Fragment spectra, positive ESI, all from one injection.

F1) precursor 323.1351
strong (>30%): 323.135 [precursor]
medium (5-30%): 161.083 [C8H9N4+ (C6H10O5 lost)] 173.082 [C9H9N4+ (C5H10O5 lost)] 174.054 [C8H6N4O+•] 175.061 [C8H7N4O+ (C6H12O4 lost)] 188.069 [C9H8N4O+•] 189.077 [C9H9N4O+ (C5H10O4 lost)] 203.093 [C10H11N4O+ (C4H8O4 lost)] 216.065 [C12H10NO3+ (C2H9N3O2 lost)] 217.072 [C10H9N4O2+ (C4H10O3 lost)] 231.087 [C11H11N4O2+ (C3H8O3 lost)] 249.098 [C11H13N4O3+ (C3H6O2 lost)] 259.084
weak (<5%): 123.066 [C5H7N4+] 160.074 [C8H8N4+•] 171.067 [C9H7N4+ (C5H12O5 lost)] 174.087 187.062 190.080 199.061 200.068 [C9H12O5+•] 219.089 221.103 [C10H13N4O2+ (C4H6O3 lost)] 232.092 235.084 250.101 263.114 [C12H15N4O3+ (C2H4O2 lost)] 291.110 [C13H15N4O4+ (CH4O lost)]
Ion C14H19N4O5+, likely [M+H]+ of C14H18N4O5; structure open. RT 4.5 min.

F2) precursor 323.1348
strong (>30%): 323.135 [precursor]
medium (5-30%): 123.066 [C5H7N4+] 124.074 [C5H8N4+•] 160.074 [C8H8N4+•] 173.082 [C9H9N4+ (C5H10O5 lost)] 175.061 [C8H7N4O+ (C6H12O4 lost)] 188.069 [C9H8N4O+•] 189.077 [C9H9N4O+ (C5H10O4 lost)] 203.093 [C10H11N4O+ (C4H8O4 lost)] 216.065 [C12H10NO3+ (C2H9N3O2 lost)] 217.071 231.088 [C11H11N4O2+ (C3H8O3 lost)] 249.099 [C11H13N4O3+ (C3H6O2 lost)] 259.083 [C12H11N4O3+ (C2H8O2 lost)] 291.109 [C13H15N4O4+ (CH4O lost)]
weak (<5%): 147.067 [C7H7N4+ (C7H12O5 lost)] 161.082 [C8H9N4+ (C6H10O5 lost)] 171.066 [C9H7N4+ (C5H12O5 lost)] 172.072 174.054 [C10H8NO2+ (C4H11N3O3 lost)] 174.088 181.086 [C10H13O3+ (C4H6N4O2 lost)] 187.061 [C9H7N4O+ (C5H12O4 lost)] 190.080 199.062 [C12H9NO2+•] 200.069 [C10H8N4O+•] 204.097 218.078 221.103 [C10H13N4O2+ (C4H6O3 lost)] 232.091 235.084 248.091 [C13H14NO4+ (CH5N3O lost)] 250.102 260.085 263.116 292.109
Ion C14H19N4O5+, likely [M+H]+ of C14H18N4O5; structure open. RT 2.3 min.

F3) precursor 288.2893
strong (>30%): 288.290 [precursor]
medium (5-30%): 88.075 [C4H10NO+] 106.086 [C4H12NO2+ (C13H26 lost)] 123.065
Composition C17H38NO2+; not identified further. RT 9.8 min.
Chance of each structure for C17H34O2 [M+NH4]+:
FA 17:0, CCCCCCCCCCCCCCCCC(=O)O, p=30%
Methyl hexadecanoate, CCCCCCCCCCCCCCCC(=O)OC, p=21%
none of these, p=49%

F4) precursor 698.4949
strong (>30%): 119.085 [C9H11+]
medium (5-30%): 111.044 [C6H7O2+] 120.089 129.054 [C6H9O3+] 135.081 [C9H11O+] 653.439 [C40H61O7+ (C2H7N lost)] 654.442 698.497 [precursor]
weak (<5%): 91.054 [C7H7+]
Ion formula probably C42H68NO7+. A better scan would help confirm this. RT 19.4 min.
Chance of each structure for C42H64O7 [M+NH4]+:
CCCCCCCCCCCCCCCCCC(=O)OCC(O)C1OC(c2ccc(C)c(C)c2)OC2COC(c3ccc(C)c(C)c3)OC21, p=21%
none of these, p=79%

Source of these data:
MS platform: impact II
Preparation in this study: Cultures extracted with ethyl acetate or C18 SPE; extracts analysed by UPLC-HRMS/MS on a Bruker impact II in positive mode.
Extract: C18 SPE
Medium: synthetic CF sputum medium (SCFM2)
Run type: medium control
Method: positive mode, impact II
Dataset: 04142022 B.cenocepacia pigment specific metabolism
